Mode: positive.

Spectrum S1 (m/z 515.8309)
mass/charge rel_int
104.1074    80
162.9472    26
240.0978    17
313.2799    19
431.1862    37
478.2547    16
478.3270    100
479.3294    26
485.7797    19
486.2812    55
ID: Low-mass fragments fit 104.1074 C5H14NO+. Retention 1.7 min.

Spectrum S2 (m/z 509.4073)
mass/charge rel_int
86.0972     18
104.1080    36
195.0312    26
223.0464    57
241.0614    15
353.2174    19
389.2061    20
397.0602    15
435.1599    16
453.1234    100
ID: Low-mass fragments fit 104.1080 C5H14NO+, 86.0972 C5H12N+. Retention 2.1 min.

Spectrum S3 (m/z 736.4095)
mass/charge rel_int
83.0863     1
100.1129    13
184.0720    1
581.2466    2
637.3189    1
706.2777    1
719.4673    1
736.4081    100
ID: Tentative formulas, best first: C35H62NO15+ 0.19. Low-mass fragments fit 100.1129 C6H14N+, 83.0863 C6H11+. Retention 2.7 min.

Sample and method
Source: Homo sapiens
Sample metadata: method: positive mode; material: serum; time: 3 months; treatment: aromatase inhibitor therapy; clinical group: no significant arthralgia, stayed on therapy
Title: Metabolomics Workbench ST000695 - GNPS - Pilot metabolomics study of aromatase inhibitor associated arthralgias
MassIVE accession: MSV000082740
